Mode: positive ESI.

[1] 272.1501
large [>30%]: 272.1502 [precursor], 230.1404 [C12H16N5+ (loss of C2H2O)]. medium [5-30%]: 232.0694, 231.1240 [C12H15N4O+ (loss of C2H3N)], 162.9978, 135.0030, 231.1435, 124.0867 [C6H10N3+ (loss of C8H8N2O)]. small [<5%]: 149.0713 [C8H9N2O+ (loss of C6H9N3)], 184.8900, 148.0872 [C8H10N3+ (loss of C6H8N2O)], 90.9766, 232.1270, 64.9776, 190.0583, 189.1146, 190.0965, 87.9774.
What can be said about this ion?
Ion formula probably C14H18N5O+. Another ion of the same compound would help confirm this. Retention time: 6.9 min.

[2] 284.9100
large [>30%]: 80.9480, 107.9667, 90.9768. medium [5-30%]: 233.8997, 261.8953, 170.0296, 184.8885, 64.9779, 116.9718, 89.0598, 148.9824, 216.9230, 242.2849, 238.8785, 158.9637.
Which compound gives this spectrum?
Ion formula probably C8HN2O4S3+. Some main peaks are unassigned, so the spectrum may be mixed. Retention time: 6.9 min.

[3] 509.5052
large [>30%]: 254.2472 [C16H32NO+], 282.2780 [C18H36NO+], 253.2634 [C16H33N2+]. medium [5-30%]: 281.2949 [C18H37N2+], 271.2756 [C16H35N2O+], 299.3054 [C18H39N2O+], 90.9767, 255.2513, 170.0303, 283.2820, 64.9780, 89.0600, 73.0285 [C3H5O2+], 80.9480, 158.9638. small [<5%]: 310.3091 [C20H40NO+ (loss of C12H25NO)], 133.0855, 254.2706.
Which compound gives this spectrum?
[M+H]+ of C32H64N2O2; probably N-[2-(tetradecanoylamino)ethyl]hexadecanamide, CCCCCCCCCCCCCCCC(=O)NCCNC(=O)CCCCCCCCCCCCC or a near isomer. Class: Fatty Acyls. Retention time: 6.9 min.
Candidates for C32H64N2O2 [M+H]+, with the chance of each: N-[2-(tetradecanoylamino)ethyl]hexadecanamide, CCCCCCCCCCCCCCCC(=O)NCCNC(=O)CCCCCCCCCCCCC (0.75); other (0.25)

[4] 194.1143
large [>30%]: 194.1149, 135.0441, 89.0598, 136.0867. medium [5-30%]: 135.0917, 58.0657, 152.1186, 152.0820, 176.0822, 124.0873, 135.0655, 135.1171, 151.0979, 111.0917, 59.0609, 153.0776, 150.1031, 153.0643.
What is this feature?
Fragments with one fitting formula: 135.1171 C10H15+, 135.0917 C8H11N2+, 89.0598 C4H9O2+, 59.0609 C2H7N2+, 58.0657 C3H8N+. Possible markers: 89.0598 (polyethylene glycol unit). Retention time: 6.9 min.

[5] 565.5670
large [>30%]: 282.2781 [C18H36NO+], 310.3090 [C20H40NO+], 309.3259 [C20H41N2+], 281.2946 [C18H37N2+]. medium [5-30%]: 299.3052 [C18H39N2O+], 327.3371 [C20H43N2O+], 283.2819, 226.9518, 311.3129, 158.9643, 90.9766, 565.5668 [precursor]. small [<5%]: 300.3081, 328.3410, 61.0765, 309.2897.
Best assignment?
[M+H]+ of C36H72N2O2; probably N-[2-(hexadecanoylamino)ethyl]octadecanamide, CCCCCCCCCCCCCCCCCC(=O)NCCNC(=O)CCCCCCCCCCCCCCC or a near isomer. Class: Fatty Acyls. Retention time: 6.9 min.
Candidates for C36H72N2O2 [M+H]+, with the chance of each: N-[2-(hexadecanoylamino)ethyl]octadecanamide, CCCCCCCCCCCCCCCCCC(=O)NCCNC(=O)CCCCCCCCCCCCCCC (0.73); other (0.27)

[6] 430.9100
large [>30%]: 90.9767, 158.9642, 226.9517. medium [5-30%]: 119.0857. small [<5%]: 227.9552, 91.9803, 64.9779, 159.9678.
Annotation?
Likely inorganic or metal-containing ion. Retention time: 6.9 min.

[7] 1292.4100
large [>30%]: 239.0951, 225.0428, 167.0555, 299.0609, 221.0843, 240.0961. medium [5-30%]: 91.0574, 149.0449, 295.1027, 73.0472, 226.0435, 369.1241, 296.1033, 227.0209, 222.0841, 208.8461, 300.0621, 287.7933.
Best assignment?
Likely siloxane background ion. Retention time: 7.0 min.

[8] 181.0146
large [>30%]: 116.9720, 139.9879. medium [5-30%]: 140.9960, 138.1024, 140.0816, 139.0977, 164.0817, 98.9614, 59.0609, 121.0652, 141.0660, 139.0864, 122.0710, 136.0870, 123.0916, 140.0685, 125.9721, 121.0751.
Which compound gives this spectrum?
Probably not a sample metabolite as such: nickel adduct ion, NiC6H9N3+. Retention time: 7.0 min.

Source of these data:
Instrument: Q Exactive
Study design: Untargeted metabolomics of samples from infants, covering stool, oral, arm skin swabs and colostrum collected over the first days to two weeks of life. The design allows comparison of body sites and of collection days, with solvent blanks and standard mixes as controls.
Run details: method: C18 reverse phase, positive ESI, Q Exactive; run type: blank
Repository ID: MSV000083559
